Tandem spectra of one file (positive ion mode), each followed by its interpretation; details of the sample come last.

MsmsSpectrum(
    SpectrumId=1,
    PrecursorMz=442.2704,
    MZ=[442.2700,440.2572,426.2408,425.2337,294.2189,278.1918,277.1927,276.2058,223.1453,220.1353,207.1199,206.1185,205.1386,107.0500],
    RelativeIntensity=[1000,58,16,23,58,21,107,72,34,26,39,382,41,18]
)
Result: Likely formula C25H35N3O4 ([M+H]+, ion C25H36N3O4+). Observed at 154 s.
Chance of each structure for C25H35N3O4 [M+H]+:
  NCCCCN(CCCNC(=O)CCc1ccc(O)cc1)C(=O)CCc1ccc(O)cc1 (in silico): 0.11
  O=C(CCc1ccc(O)cc1)NCCCCNCCCNC(=O)CCc1ccc(O)cc1 (in silico): 0.05
  none of these: 0.84
Annotated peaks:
  107.0500 C7H7O+
  206.1185 C12H16NO2+
  220.1353 C13H18NO2+
  223.1453 C12H19N2O2+
  277.1927 C16H25N2O2+
  278.1918 C20H24N+
  294.2189 C16H28N3O2+
  426.2408 C24H32N3O4+ loss of CH4
  442.2700 C25H36N3O4+ precursor

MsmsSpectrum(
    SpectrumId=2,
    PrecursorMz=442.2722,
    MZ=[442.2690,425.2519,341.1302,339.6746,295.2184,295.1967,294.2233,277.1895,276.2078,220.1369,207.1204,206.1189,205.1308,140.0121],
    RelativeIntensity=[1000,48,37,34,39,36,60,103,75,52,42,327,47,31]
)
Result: Best ion formula, uncertain: C25H36N3O4+. A better scan would help confirm this. Observed at 155 s.
Annotated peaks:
  206.1189 C12H16NO2+
  276.2078 C16H26N3O+
  277.1895 C16H25N2O2+
  294.2233 C21H28N+
  295.2184 C20H27N2+
  442.2690 C25H36N3O4+ precursor

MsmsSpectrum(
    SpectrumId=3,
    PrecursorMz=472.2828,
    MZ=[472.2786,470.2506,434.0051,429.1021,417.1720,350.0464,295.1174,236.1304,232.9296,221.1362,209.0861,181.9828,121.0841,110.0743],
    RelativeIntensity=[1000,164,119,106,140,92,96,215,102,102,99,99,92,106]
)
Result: Composition C26H38N3O5+; not identified further. A better scan would help confirm this. Observed at 156 s.

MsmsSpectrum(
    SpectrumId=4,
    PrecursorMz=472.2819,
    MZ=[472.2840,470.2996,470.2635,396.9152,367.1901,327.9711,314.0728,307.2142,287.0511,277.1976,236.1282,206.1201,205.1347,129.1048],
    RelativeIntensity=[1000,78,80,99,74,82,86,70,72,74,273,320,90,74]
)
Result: Composition C26H38N3O5+; not identified further. A better scan would help confirm this. Observed at 157 s.

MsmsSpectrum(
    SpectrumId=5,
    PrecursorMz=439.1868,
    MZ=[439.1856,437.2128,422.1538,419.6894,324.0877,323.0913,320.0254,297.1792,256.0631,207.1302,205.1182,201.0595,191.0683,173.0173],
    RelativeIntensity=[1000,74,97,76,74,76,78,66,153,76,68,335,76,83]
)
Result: Composition C24H27N2O6+; not identified further. A better scan would help confirm this. Observed at 164 s.
Annotated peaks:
  191.0683 C6H11N2O5+
  205.1182 C8H17N2O4+
  256.0631 C14H10NO4+
  323.0913 C19H15O5+
  324.0877 C18H14NO5+
  439.1856 C24H27N2O6+ precursor

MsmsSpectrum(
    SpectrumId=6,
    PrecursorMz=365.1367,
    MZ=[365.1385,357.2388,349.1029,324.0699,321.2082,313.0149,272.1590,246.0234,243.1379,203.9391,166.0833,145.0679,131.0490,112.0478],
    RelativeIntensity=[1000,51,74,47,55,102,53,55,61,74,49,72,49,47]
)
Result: Best ion formula, uncertain: C20H22NaO5+. Another ion of the same compound would help confirm this. Observed at 173 s.

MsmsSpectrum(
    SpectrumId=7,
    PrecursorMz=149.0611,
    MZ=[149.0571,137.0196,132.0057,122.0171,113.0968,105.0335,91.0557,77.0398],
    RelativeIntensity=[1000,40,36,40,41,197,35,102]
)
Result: Formula candidates: C9H9O2+ 0.71. Under C9H9O2+: main product ions: 105.0335 C7H5O+, 91.0557 C7H7+, 77.0398 C6H5+. Observed at 174 s.

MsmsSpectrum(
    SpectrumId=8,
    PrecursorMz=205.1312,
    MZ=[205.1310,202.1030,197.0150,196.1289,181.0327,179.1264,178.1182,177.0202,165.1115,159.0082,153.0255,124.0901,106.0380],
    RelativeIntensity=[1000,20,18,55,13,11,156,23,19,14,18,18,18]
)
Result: Composition C10H18N2NaO+; not identified further. A better scan would help confirm this. Observed at 180 s.

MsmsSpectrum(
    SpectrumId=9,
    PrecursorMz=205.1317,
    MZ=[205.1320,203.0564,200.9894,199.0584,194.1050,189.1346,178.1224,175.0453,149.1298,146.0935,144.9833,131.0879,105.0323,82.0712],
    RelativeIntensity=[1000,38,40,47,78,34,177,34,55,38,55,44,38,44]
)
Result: Composition C10H18N2NaO+; not identified further. A better scan would help confirm this. Observed at 181 s.

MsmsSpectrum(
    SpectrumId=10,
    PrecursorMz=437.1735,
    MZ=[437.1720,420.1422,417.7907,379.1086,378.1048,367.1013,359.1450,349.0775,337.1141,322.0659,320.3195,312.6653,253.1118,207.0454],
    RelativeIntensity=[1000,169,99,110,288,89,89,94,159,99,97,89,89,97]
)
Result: Best ion formula, uncertain: C24H25N2O6+. A better scan would help confirm this. Observed at 189 s.

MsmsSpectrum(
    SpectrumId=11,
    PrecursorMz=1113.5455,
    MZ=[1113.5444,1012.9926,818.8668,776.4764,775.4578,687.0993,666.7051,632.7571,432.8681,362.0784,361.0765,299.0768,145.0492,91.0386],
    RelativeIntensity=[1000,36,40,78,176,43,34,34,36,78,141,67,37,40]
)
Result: Tentatively CC1(C)CC2C3=CCC4C5(C)CCC(OC6OC(C(=O)O)C(O)C(O)C6OC6OC(CO)C(O)C(O)C6OC6OC(CO)C(O)C(O)C6O)C(C)(CO)C5CCC4(C)C3(C)CCC2(C)CC1OC1OCC(O)C(O)C1O or a related isomer (C53H86O23, [M+Na]+). A better scan would help confirm this. Observed at 213 s.
Chance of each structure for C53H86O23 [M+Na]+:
  Kudzusaponin SA3, CC1OC(OC2C(OC3C(OC4CCC5(C)C(CCC6(C)C5CC=C5C7CC(C)(C)C(O)C(OC8OCC(O)C(O)C8O)C7(C)CCC56C)C4(C)CO)OC(C(=O)O)C(O)C3O)OC(CO)C(O)C2O)C(O)C(O)C1O: 0.09
  CC1OC(OC2C(OC3C(OC4CCC5(C)C(CCC6(C)C5CC=C5C7CC(C)(C)C(OC8OCC(O)C(O)C8O)C(O)C7(C)CCC56C)C4(C)CO)OC(C(=O)O)C(O)C3O)OC(CO)C(O)C2O)C(O)C(O)C1O: 0.04
  CC1(C)CC2C3=CCC4C5(C)CCC(OC6OC(C(=O)O)C(O)C(O)C6OC6OC(CO)C(O)C(O)C6OC6OC(CO)C(O)C(O)C6O)C(C)(CO)C5CCC4(C)C3(C)CCC2(C)CC1OC1OCC(O)C(O)C1O: 0.03
  Araliasaponin III, CC1(C)CCC2(C(=O)OC3OC(CO)C(O)C(O)C3O)C(O)CC3(C)C(=CCC4C5(C)CCC(OC6OCC(O)C(OC7OC(CO)C(O)C(OC8OC(CO)C(O)C(O)C8O)C7O)C6O)C(C)(C)C5CCC43C)C2C1: 0.03
  none of these: 0.81
Annotated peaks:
  91.0386 C3H7O3+
  687.0993 C25H28NaO21+
  1113.5444 C53H86NaO23+ precursor

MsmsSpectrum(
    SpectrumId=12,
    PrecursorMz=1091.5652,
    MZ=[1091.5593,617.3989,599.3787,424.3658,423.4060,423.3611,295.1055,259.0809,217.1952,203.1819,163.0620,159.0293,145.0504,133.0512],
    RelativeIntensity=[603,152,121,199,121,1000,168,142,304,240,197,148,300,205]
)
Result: Best ion formula, uncertain: C53H87O23+. Observed at 214 s.
Chance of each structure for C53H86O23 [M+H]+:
  CC1(C)CC2C3=CCC4C5(C)CCC(OC6OC(C(=O)O)C(O)C(O)C6OC6OC(CO)C(O)C(O)C6OC6OC(CO)C(O)C(O)C6O)C(C)(CO)C5CCC4(C)C3(C)CCC2(C)CC1OC1OCC(O)C(O)C1O: 0.09
  CC1(C)CCC2(CO)C(O)CC3(C)C(=CCC4C5(C)CCC(OC6OC(C(=O)O)C(O)C(OC7OCC(O)C(O)C7OC7OC(CO)C(O)C(O)C7O)C6OC6OC(CO)C(O)C(O)C6O)C(C)(C)C5CCC43C)C2C1: 0.06
  CC1(CO)CCC2(C(=O)OC3OC(CO)C(O)C(O)C3O)CCC3(C)C(=CCC4C5(C)CCC(OC6OCC(OC7OC(CO)C(O)C(O)C7O)C(O)C6OC6OC(CO)C(O)C(O)C6O)C(C)(C)C5CCC43C)C2C1: 0.05
  CC1(C)CCC2(C(=O)OC3OC(COC4OC(CO)C(O)C(O)C4O)C(O)C(O)C3O)CCC3(C)C(=CCC4C5(C)CCC(OC6OCC(O)C(O)C6OC6OC(CO)C(O)C(O)C6O)C(C)(CO)C5CCC43C)C2C1: 0.05
  none of these: 0.75
Annotated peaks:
  133.0512 C5H9O4+
  145.0504 C6H9O4+
  159.0293 C6H7O5+
  163.0620 C6H11O5+
  203.1819 C15H23+
  217.1952 C16H25+
  259.0809 C11H15O7+
  295.1055 C11H19O9+
  423.3611 C30H47O+
  617.3989 C32H57O11+
  1091.5593 C53H87O23+ precursor

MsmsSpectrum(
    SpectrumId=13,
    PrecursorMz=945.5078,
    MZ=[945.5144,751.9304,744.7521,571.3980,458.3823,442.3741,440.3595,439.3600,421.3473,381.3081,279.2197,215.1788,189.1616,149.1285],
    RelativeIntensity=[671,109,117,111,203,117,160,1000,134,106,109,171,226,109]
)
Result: Best ion formula, uncertain: C47H77O19+. Observed at 223 s.
Chance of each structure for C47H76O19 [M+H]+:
  Kudzusaponin SA2, CC1(C)CC2C3=CCC4C5(C)CCC(OC6OC(C(=O)O)C(O)C(O)C6OC6OC(CO)C(O)C(O)C6O)C(C)(CO)C5CCC4(C)C3(C)CCC2(C)C(OC2OCC(O)C(O)C2O)C1O: 0.30
  CC1(C)CC2C3=CCC4C5(C)CCC(OC6OC(C(=O)O)C(O)C(O)C6O)C(C)(CO)C5CCC4(C)C3(C)CCC2(C)C(OC2OCC(O)C(OC3OC(CO)C(O)C(O)C3O)C2O)C1O: 0.06
  CC1(C)CC2C3=CCC4C5(C)CCC(OC6OC(C(=O)O)C(O)C(O)C6OC6OC(CO)C(O)C(O)C6O)C(C)(CO)C5CCC4(C)C3(C)CCC2(C)C(O)C1OC1OCC(O)C(O)C1O: 0.05
  none of these: 0.59
Annotated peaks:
  215.1788 C16H23+
  279.2197 C14H31O5+
  421.3473 C30H45O+
  439.3600 C30H47O2+
  571.3980 C35H55O6+
  945.5144 C47H77O19+ precursor

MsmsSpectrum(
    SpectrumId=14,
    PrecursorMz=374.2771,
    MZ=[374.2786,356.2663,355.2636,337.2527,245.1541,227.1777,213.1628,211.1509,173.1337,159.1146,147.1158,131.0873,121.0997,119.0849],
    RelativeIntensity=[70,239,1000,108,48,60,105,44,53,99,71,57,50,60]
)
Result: Unassigned. Observed at 235 s.

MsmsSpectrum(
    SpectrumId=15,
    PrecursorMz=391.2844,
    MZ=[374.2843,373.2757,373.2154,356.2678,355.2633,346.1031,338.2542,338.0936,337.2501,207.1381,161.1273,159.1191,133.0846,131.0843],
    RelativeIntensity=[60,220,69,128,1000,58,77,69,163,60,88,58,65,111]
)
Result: Likely formula C24H38O4 ([M+H]+, ion C24H39O4+). Observed at 236 s.
Annotated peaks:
  131.0843 C10H11+
  159.1191 C12H15+
  207.1381 C13H19O2+
  355.2633 C24H35O2+ loss of 2 H2O
  373.2757 C24H37O3+ loss of H2O

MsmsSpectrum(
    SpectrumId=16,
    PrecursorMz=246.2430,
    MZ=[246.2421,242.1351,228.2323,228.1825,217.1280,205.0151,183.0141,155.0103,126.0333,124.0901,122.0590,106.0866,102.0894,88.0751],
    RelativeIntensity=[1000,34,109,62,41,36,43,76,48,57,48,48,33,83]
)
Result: Best ion formula, uncertain: C14H32NO2+. Observed at 236 s.

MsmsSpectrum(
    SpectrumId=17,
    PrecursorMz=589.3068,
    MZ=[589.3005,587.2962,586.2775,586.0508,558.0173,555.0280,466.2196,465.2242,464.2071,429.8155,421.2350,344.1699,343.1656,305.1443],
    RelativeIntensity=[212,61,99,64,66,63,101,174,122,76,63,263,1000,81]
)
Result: [M+H]+ of C33H40N4O6; best candidate, uncertain: C=CC1=C(C)C(CC2=NC(=Cc3[nH]c(CC4NC(=O)C(C)=C4CC)c(C)c3CCC(=O)O)C(CCC(=O)O)=C2C)NC1=O. Observed at 244 s.
Chance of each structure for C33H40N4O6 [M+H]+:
  C=CC1=C(C)C(CC2=NC(=Cc3[nH]c(CC4NC(=O)C(C)=C4CC)c(C)c3CCC(=O)O)C(CCC(=O)O)=C2C)NC1=O: 0.60
  none of these: 0.40
Annotated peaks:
  464.2071 C27H30NO6+
  466.2196 C27H32NO6+

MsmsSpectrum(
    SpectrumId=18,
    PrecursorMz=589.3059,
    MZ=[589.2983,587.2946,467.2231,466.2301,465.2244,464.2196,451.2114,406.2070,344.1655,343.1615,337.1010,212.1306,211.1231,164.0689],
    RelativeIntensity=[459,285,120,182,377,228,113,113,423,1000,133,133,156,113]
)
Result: [M+H]+ of C33H40N4O6; best candidate, uncertain: C=CC1=C(C)C(CC2=NC(=Cc3[nH]c(CC4NC(=O)C(C)=C4CC)c(C)c3CCC(=O)O)C(CCC(=O)O)=C2C)NC1=O. Observed at 245 s.
Chance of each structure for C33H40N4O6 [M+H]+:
  C=CC1=C(C)C(CC2=NC(=Cc3[nH]c(CC4NC(=O)C(C)=C4CC)c(C)c3CCC(=O)O)C(CCC(=O)O)=C2C)NC1=O: 0.68
  none of these: 0.32
Annotated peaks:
  211.1231 C14H15N2+
  212.1306 C11H18NO3+
  343.1615 C14H23N4O6+
  451.2114 C27H31O6+

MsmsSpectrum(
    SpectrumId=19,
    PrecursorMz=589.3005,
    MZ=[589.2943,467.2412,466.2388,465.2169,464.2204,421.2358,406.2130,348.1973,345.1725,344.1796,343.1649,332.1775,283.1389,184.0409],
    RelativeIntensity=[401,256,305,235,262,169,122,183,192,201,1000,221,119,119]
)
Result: Best ion formula, uncertain: C33H41N4O6+. Observed at 246 s.
Chance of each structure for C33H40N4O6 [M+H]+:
  C=CC1=C(C)C(CC2=NC(=Cc3[nH]c(CC4NC(=O)C(C)=C4CC)c(C)c3CCC(=O)O)C(CCC(=O)O)=C2C)NC1=O: 0.39
  none of these: 0.61
Annotated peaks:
  184.0409 C11H6NO2+
  283.1389 C12H19N4O4+
  332.1775 C21H22N3O+
  406.2130 C24H28N3O3+

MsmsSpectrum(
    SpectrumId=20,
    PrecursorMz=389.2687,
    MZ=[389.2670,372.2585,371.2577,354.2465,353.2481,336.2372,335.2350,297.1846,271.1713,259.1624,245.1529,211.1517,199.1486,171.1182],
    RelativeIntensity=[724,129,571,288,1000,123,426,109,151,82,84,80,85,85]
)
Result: [M+H-H2O]+ of C24H38O5; best candidate, uncertain: 7-Ketodeoxycholic acid, CC(CCC(=O)O)C1CCC2C3C(=O)CC4CC(O)CCC4(C)C3CC(O)C12C. Observed at 251 s.
Chance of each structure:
  7-Ketodeoxycholic acid, CC(CCC(=O)O)C1CCC2C3C(=O)CC4CC(O)CCC4(C)C3CC(O)C12C as [M+H-H2O]+: 0.68
  CC(CCC(=O)O)C1CCC2C3=CCC4CC(O)CCC4(C)C3=CC(O)C21C as [M+H]+: 0.04
  none of these: 0.28
Annotated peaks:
  171.1182 C13H15+
  199.1486 C15H19+
  245.1529 C16H21O2+
  271.1713 C18H23O2+
  335.2350 C24H31O+ loss of 3 H2O
  353.2481 C24H33O2+ loss of 2 H2O
  371.2577 C24H35O3+ loss of H2O
  389.2670 C24H37O4+ precursor

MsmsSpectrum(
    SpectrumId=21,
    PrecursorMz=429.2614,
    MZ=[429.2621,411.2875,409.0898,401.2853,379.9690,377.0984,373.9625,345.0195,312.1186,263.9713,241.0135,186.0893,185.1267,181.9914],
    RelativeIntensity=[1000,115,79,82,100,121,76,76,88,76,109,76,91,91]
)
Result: Best ion formula, uncertain: C24H38NaO5+. A better scan would help confirm this. Observed at 253 s.

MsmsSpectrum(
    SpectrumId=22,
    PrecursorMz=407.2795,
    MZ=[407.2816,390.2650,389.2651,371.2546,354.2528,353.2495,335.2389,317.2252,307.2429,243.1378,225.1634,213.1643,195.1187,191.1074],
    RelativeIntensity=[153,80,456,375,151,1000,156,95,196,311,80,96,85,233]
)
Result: Likely formula C24H38O5 ([M+H]+, ion C24H39O5+). Class: Steroids and steroid derivatives. Observed at 253 s.
Chance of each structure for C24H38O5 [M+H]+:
  3-alpha-7-beta-12-keto, CC(CCC(=O)O)C1CCC2C3C(O)CC4CC(O)CCC4(C)C3CC(=O)C12C: 0.07
  7-Ketodeoxycholic acid, CC(CCC(=O)O)C1CCC2C3C(=O)CC4CC(O)CCC4(C)C3CC(O)C12C: 0.03
  none of these: 0.90
Annotated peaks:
  191.1074 C12H15O2+
  195.1187 C15H15+
  213.1643 C16H21+
  307.2429 C23H31+
  317.2252 C24H29+ loss of H10O5
  335.2389 C24H31O+ loss of H8O4
  353.2495 C24H33O2+ loss of 3 H2O
  407.2816 C24H39O5+ precursor

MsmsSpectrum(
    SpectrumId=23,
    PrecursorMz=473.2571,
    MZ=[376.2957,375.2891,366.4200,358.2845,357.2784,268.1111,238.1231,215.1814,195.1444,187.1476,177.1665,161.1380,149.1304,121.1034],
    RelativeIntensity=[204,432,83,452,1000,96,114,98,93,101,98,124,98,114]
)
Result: Likely formula C24H40O7S ([M+H]+, ion C24H41O7S+). Much of the strong signal is not assigned to this ion. Observed at 261 s.

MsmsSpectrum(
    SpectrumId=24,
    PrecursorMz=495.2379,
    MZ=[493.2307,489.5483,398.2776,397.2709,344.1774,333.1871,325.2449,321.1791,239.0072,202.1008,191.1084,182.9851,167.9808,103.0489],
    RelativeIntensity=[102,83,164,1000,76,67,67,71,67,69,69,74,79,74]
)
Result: Likely formula C24H40O7S ([M+Na]+, ion C24H40NaO7S+). A better scan would help confirm this. Observed at 262 s.
Chance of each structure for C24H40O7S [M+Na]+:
  CC(CCC(=O)O)C1CCC2C3CCC4CC(OS(=O)(=O)O)CCC4(C)C3CC(O)C12C: 0.18
  Chenodeoxycholic acid sulfate, CC(CCC(=O)O)C1CCC2C3C(OS(=O)(=O)O)CC4CC(O)CCC4(C)C3CCC12C: 0.04
  deoxycholic acid 12-sulfate, CC(CCC(=O)O)C1CCC2C3CCC4CC(O)CCC4(C)C3CC(OS(=O)(=O)O)C12C: 0.04
  none of these: 0.74
Annotated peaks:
  191.1084 C12H15O2+
  333.1871 C18H30NaO2S+
  397.2709 C24H38NaO3+ loss of H2O4S

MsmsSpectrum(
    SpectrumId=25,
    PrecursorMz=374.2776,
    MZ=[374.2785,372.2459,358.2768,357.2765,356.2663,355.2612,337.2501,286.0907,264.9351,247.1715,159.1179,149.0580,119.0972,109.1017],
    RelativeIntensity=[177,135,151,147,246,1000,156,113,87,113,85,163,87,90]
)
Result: Formula candidates: C22H36N3O2+ 0.12. Observed at 264 s.

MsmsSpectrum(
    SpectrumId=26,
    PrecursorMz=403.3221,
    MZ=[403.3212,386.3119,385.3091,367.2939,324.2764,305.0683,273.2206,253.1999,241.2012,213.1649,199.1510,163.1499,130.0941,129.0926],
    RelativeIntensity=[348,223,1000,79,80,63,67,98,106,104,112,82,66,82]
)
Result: Best ion formula, uncertain: C26H43O3+. Observed at 266 s.
Chance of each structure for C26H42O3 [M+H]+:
  CC(=O)C12CCCCC1CC1C3CC(C)C4(O)CC(O)CCC4(C)C3CCC12C: 0.15
  none of these: 0.85
Annotated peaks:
  129.0926 C7H13O2+
  163.1499 C12H19+
  199.1510 C15H19+
  213.1649 C16H21+
  273.2206 C19H29O+
  385.3091 C26H41O2+ loss of H2O
  403.3212 C26H43O3+ precursor

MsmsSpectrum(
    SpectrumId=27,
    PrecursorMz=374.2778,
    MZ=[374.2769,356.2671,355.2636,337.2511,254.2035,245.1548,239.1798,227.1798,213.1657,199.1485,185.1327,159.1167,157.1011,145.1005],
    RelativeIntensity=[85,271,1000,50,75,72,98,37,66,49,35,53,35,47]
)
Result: Formula candidates: C22H36N3O2+ 0.60. The first would be C22H35N3O2 as [M+H]+. Under C22H36N3O2+: main product ions: 245.1548 C16H21O2+, 239.1798 C18H23+, 213.1657 C16H21+, 199.1485 C15H19+, 159.1167 C12H15+, 145.1005 C11H13+. Observed at 271 s.

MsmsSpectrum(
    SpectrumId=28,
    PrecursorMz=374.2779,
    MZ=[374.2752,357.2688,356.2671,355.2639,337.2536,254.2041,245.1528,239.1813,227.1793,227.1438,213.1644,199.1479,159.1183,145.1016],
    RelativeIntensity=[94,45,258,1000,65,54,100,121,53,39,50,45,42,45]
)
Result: Formula candidates: C22H36N3O2+ 0.16. Observed at 272 s.

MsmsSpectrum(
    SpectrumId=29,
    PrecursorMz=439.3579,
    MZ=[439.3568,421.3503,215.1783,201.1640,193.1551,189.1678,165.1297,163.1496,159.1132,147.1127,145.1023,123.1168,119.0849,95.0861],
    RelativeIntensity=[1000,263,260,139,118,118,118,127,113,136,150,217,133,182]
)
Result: Composition C30H47O2+; not identified further. Observed at 275 s.

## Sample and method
Species: Homo sapiens
Acquired on: impact
Preparation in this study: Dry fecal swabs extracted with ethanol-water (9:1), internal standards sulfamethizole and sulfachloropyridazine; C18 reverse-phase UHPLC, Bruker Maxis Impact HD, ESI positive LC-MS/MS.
Run details: extract: ethanol-water (9:1); material: feces; method: C18 reverse phase, ESI positive, Maxis Impact HD; time: day 12; clinical group: healthy
Dataset: Malawi Legume Study
Tags: Stool, metabolomics
